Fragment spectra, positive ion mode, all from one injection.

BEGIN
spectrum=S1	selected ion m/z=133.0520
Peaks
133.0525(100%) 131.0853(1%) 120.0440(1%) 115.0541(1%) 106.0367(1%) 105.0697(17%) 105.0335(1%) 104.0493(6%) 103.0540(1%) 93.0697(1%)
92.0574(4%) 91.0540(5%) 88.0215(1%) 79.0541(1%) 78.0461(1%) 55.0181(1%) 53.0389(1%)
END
Low-mass fragments fit 104.0493 C7H6N+, 103.0540 C8H7+, 91.0540 C7H7+, 79.0541 C6H7+, 55.0181 C3H3O+. It comes off at 542 s.

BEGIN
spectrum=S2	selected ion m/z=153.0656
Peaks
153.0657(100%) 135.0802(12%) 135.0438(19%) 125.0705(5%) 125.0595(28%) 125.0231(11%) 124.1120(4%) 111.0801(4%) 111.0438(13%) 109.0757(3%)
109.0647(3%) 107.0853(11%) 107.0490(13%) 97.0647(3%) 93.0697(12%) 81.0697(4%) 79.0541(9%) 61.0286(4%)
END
Ion formula C7H9N2O2+; adduct and structure open. It comes off at 543 s.

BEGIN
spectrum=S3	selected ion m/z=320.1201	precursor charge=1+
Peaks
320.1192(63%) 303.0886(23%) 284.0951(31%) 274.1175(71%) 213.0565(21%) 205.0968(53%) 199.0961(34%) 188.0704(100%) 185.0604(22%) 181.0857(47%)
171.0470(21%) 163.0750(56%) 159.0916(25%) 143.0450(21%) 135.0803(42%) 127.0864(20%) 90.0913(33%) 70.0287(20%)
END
Low-mass fragments fit 159.0916 C10H11N2+, 143.0450 C5H7N2O3+, 135.0803 C9H11O+, 127.0864 C6H11N2O+, 90.0913 C4H12NO+, 70.0287 C3H4NO+. It comes off at 544 s.

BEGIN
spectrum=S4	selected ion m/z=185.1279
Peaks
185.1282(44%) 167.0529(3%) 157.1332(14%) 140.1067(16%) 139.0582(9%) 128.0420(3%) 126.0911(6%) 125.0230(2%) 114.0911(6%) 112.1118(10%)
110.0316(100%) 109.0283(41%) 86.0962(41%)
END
Ion formula probably C9H17N2O2+. Much of the strong signal is not assigned to this ion. It comes off at 544 s.

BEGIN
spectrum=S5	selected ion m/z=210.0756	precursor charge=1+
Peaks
210.0757(100%) [C10H12NO4+ precursor] 192.1377(2%) 192.1025(6%) 192.0870(2%) 192.0640(11%) 187.0556(2%) 168.0733(7%) 164.1064(3%) 164.0696(8%) [C9H10NO2+ (CH2O2 lost)] 164.0423(3%)
150.0638(8%) 136.0756(3%) 132.0522(3%) 125.0232(22%) [C6H5O3+ (C4H7NO lost)] 121.0282(68%) [C7H5O2+ (C3H7NO2 lost)] 98.0599(83%) [C5H8NO+ (C5H4O3 lost)] 70.0650(6%) [C4H8N+ (C6H4O4 lost)] 69.0335(3%)
END
Likely formula C10H11NO4 ([M+H]+, ion C10H12NO4+). Estimated probability 0.85. It comes off at 546 s.

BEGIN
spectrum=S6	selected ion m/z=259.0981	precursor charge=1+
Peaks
241.1900(7%) 231.1126(5%) 199.0963(13%) [C10H15O4+ (C2H4S lost)] 181.0856(49%) [C10H13O3+ (C2H6OS lost)] 163.0750(100%) [C10H11O2+ (C2H8O2S lost)] 160.0755(10%) 153.0907(18%) [C9H13O2+ (C3H6O2S lost)] 145.0643(5%) [C10H9O+ (C2H10O3S lost)] 139.0750(5%) [C8H11O2+ (C4H8O2S lost)] 135.0802(96%) [C9H11O+ (C3H8O3S lost)]
121.0647(30%) [C8H9O+ (C4H10O3S lost)] 117.0697(20%) [C9H9+ (C3H10O4S lost)] 107.0855(8%) [C8H11+ (C4H8O4S lost)] 107.0490(12%) [C7H7O+ (C5H12O3S lost)] 100.1120(17%) 93.0697(36%) [C7H9+ (C5H10O4S lost)] 91.0541(14%) [C7H7+ (C5H12O4S lost)] 79.0542(5%) [C6H7+ (C6H12O4S lost)]
END
Ion formula probably C12H19O4S+. Estimated probability 0.61. It comes off at 548 s.

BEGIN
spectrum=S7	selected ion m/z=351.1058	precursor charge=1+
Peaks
351.1068(5%) [C17H19O8+ precursor] 235.0487(3%) 217.0380(2%) 199.0209(4%) 194.0813(5%) 177.0543(100%) [C10H9O3+ (C7H10O5 lost)] 175.1111(2%) 175.0863(5%) 175.0403(10%) 166.0860(3%)
157.0315(11%) 153.0543(3%) 147.1173(2%) 145.0284(3%) 137.0596(3%) 129.0362(2%) 127.0388(3%)
END
Ion formula probably C17H19O8+. Estimated probability 0.69. It comes off at 550 s.
Chance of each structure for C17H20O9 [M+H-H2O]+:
  30% 3-O-Feruloylquinic acid, COc1cc(C=CC(=O)OC2CC(O)(C(=O)O)CC(O)C2O)ccc1O
  70% other

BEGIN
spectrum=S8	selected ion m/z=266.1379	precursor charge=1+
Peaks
266.1399(12%) [C14H20NO4+ precursor] 249.0939(4%) 248.0873(2%) 207.0647(7%) [C11H11O4+ (C3H9N lost)] 148.0802(8%) 147.0762(15%) 137.0791(13%) 136.0756(10%) [C8H10NO+ (C6H10O3 lost)] 131.0533(56%) 130.0497(100%) [C5H8NO3+ (C9H12O lost)]
129.0657(15%) 101.0708(4%) 92.0573(7%) 91.0540(8%) [C7H7+ (C7H13NO4 lost)] 85.0475(5%) 85.0283(16%) [C4H5O2+ (C10H15NO2 lost)] 84.0443(13%) [C4H6NO+ (C10H14O3 lost)] 83.0602(3%)
END
Ion formula C14H20NO4+; adduct and structure open. A better scan would help confirm this. Estimated probability 0.98. It comes off at 551 s.

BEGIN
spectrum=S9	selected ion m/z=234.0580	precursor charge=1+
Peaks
234.0573(100%) [C12H12NO2S+ precursor] 219.0345(41%) [C11H9NO2S+•] 216.1021(6%) 216.0474(61%) [C12H10NOS+ (H2O lost)] 201.0239(6%) 192.0474(33%) [C10H10NOS+ (C2H2O lost)] 190.0680(5%) [C11H12NS+ (CO2 lost)] 188.0711(3%) [C11H10NO2+ (CH2S lost)] 188.0520(5%) [C11H10NS+ (CH2O2 lost)] 187.0621(5%)
174.0370(9%) [C10H8NS+ (C2H4O2 lost)] 173.0285(3%) 169.0517(12%) [C11H7NO+•] 148.0783(2%) 144.0802(2%) 143.0728(13%) [C10H9N+•] 120.0654(2%) 88.0214(2%)
END
Likely formula C12H11NO2S ([M+H]+, ion C12H12NO2S+). Estimated probability 0.88. It comes off at 552 s.

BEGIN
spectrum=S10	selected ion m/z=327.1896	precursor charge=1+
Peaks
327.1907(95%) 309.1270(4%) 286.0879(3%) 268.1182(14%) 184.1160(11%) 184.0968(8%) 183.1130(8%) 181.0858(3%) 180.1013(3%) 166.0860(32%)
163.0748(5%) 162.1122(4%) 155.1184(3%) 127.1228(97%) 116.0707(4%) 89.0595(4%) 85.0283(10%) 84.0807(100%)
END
Formula candidates: C16H27N2O5+ 0.15. Low-mass fragments fit 127.1228 C7H15N2+, 85.0283 C4H5O2+, 84.0807 C5H10N+. It comes off at 552 s.

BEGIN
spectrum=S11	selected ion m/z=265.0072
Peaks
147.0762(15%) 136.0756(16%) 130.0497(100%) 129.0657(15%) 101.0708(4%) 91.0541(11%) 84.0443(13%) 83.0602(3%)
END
Formula candidates: C9H10N2NaO2S2+ 0.10. It comes off at 554 s.

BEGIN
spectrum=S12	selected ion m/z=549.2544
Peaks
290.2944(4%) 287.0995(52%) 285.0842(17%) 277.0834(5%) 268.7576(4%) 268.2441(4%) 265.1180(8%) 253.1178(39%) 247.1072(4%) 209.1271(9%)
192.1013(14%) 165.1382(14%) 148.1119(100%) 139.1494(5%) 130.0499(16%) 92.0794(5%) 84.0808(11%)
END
Low-mass fragments fit 165.1382 C10H17N2+, 148.1119 C10H14N+, 130.0499 C5H8NO3+, 84.0808 C5H10N+. It comes off at 555 s.

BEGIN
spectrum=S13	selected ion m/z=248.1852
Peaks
137.0791(7%) 136.0755(5%) [C8H10NO+ (C4H16O3 lost)] 130.0497(100%) [C5H8NO3+ (C7H18O lost)] 102.0548(21%) [C4H8NO2+ (C8H18O2 lost)] 91.0541(17%) [C7H7+ (C5H19NO4 lost)] 84.0443(26%) [C4H6NO+ (C8H20O3 lost)]
END
Likely formula C12H25NO4 ([M+H]+, ion C12H26NO4+). Likely class: Carboxylic acids and derivatives. Estimated probability 0.81. It comes off at 556 s.

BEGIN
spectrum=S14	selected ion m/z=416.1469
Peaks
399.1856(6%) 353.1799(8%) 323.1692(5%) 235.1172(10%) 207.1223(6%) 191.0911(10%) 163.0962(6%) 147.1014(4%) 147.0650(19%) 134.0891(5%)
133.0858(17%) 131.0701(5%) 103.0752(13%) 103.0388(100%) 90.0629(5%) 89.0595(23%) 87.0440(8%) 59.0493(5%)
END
Formula candidates: C18H27NO8P+ 0.26. Low-mass fragments fit 163.0962 C7H15O4+, 147.0650 C6H11O4+, 133.0858 C6H13O3+, 103.0752 C5H11O2+, 103.0388 C4H7O3+, 89.0595 C4H9O2+, 87.0440 C4H7O2+. It comes off at 557 s.

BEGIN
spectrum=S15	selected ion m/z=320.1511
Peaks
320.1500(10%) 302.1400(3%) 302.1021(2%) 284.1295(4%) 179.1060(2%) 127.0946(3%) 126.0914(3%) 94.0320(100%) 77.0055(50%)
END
Formula candidates: C14H26NO5S+ 0.80. If right, neutral C14H25NO5S, [M+H]+. If C14H26NO5S+: assigned ions: 94.0320 C2H8NOS+, 77.0055 C2H5OS+. It comes off at 558 s.

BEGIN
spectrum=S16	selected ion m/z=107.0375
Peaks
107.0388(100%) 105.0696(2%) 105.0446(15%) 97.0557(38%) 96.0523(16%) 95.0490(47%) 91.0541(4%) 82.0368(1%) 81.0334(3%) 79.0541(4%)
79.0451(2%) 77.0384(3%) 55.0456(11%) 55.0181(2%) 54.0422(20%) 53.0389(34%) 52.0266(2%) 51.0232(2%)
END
Low-mass fragments fit 77.0384 C6H5+, 53.0389 C4H5+. It comes off at 560 s.

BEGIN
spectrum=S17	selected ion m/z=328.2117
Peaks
328.2107(35%) [C17H30NO5+ precursor] 292.0807(2%) 287.0995(7%) 251.1272(5%) [C14H19O4+ (C3H11NO lost)] 159.0287(4%) [C6H7O5+ (C11H23N lost)] 152.0704(100%) [C8H10NO2+ (C9H20O3 lost)] 149.0959(3%) 148.0755(2%) 141.0180(6%) [C6H5O4+ (C11H25NO lost)] 131.0336(4%)
121.1010(3%) 113.0231(4%) [C5H5O3+] 110.0599(5%) [C6H8NO+] 107.0854(6%) [C8H11+] 85.0283(27%) [C4H5O2+] 73.0283(3%) 60.0809(3%)
END
Ion formula probably C17H30NO5+. A better scan would help confirm this. Estimated probability 0.78. It comes off at 561 s.

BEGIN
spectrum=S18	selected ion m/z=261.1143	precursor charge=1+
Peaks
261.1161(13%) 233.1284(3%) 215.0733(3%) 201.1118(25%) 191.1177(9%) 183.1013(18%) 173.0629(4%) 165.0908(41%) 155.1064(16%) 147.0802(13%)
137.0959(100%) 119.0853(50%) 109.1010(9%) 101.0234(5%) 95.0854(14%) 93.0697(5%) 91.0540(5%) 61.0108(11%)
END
Formula candidates: C12H21O4S+ 0.25. Low-mass fragments fit 155.1064 C9H15O2+, 137.0959 C9H13O+, 119.0853 C9H11+, 109.1010 C8H13+, 95.0854 C7H11+, 93.0697 C7H9+. It comes off at 564 s.

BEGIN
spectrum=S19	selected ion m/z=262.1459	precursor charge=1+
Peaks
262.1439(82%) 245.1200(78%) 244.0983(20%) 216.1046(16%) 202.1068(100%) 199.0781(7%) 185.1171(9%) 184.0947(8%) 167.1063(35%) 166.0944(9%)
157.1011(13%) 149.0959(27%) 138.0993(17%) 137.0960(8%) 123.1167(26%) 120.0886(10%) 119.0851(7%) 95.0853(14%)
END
Losses from the precursor: NH3 to 245.1200, C2H6O to 216.1046. Low-mass fragments fit 123.1167 C9H15+, 95.0853 C7H11+. It comes off at 565 s.

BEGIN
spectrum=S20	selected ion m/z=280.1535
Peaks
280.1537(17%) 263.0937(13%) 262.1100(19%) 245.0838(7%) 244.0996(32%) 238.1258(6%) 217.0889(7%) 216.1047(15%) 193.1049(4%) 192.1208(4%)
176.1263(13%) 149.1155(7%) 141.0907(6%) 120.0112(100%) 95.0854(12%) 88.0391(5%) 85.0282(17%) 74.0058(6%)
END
Ion formula probably C15H22NO4+. Much of the strong signal is not assigned to this ion. It comes off at 566 s.

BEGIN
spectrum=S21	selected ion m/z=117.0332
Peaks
117.0333(11%) [C8H5O+ precursor] 115.0540(13%) 91.0541(6%) 89.0384(100%) [C7H5+ (CO lost)] 72.0443(3%) 71.0685(9%) 71.0491(2%) 70.0651(3%) 69.0334(3%) 63.0231(6%) [C5H3+ (C3H2O lost)]
END
Ion formula probably C8H5O+. Estimated probability 0.86. It comes off at 567 s.

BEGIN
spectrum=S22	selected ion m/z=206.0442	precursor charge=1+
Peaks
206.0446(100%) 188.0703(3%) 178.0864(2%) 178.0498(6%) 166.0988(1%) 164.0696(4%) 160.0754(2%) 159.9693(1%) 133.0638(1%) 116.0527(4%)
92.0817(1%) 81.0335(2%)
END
Tentatively xanthurenic acid, O=C(O)c1cc(O)c2cccc(O)c2n1 (C10H7NO4, [M+H]+). It comes off at 569 s.

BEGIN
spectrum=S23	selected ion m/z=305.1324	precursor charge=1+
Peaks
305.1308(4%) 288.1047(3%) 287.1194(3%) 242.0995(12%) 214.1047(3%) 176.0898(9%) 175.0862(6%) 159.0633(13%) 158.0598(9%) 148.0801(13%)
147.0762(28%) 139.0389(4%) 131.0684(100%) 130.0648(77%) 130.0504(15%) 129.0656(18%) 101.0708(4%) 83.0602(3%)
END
Formula candidates: C11H18N6NaO3+ 0.19. Low-mass fragments fit 147.0762 C5H11N2O3+, 130.0648 C9H8N+, 129.0656 C5H9N2O2+. It comes off at 569 s.

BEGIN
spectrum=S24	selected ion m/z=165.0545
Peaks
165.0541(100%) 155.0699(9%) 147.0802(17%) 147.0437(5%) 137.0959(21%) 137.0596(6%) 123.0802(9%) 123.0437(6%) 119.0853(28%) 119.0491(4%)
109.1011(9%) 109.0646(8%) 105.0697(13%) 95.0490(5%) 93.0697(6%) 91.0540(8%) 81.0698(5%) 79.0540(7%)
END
Ion formula probably C9H9O3+. Possibly formed in the source. It comes off at 571 s.

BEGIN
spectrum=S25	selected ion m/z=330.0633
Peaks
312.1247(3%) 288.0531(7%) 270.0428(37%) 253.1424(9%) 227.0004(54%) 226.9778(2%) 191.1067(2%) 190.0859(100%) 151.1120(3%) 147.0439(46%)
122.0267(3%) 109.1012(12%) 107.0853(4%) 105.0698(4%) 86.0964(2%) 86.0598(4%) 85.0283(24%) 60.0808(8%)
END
Formula candidates: C13H16NO7S+ 0.80; C16H13ClN3O3+ 0.17. If right, neutral C13H15NO7S, [M+H]+. If C13H16NO7S+: main product ions: 288.0531 C11H14NO6S+, 270.0428 C11H12NO5S+, 227.0004 C9H7O5S+, 190.0859 C11H12NO2+, 147.0439 C9H7O2+, 109.1012 C8H13+, 86.0598 C4H8NO+, 85.0283 C4H5O2+, 60.0808 C3H10N+. Losses from the precursor: C2H4O2 to 270.0428. It comes off at 572 s.

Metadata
Sample origin: Homo sapiens
Sample: material: urine; treatment: smokers; method: LC-MS/MS positive, data-dependent MS2 setting IE2
Data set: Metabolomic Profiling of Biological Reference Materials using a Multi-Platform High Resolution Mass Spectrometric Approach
Keywords: Metabolomics, Biofluid
MassIVE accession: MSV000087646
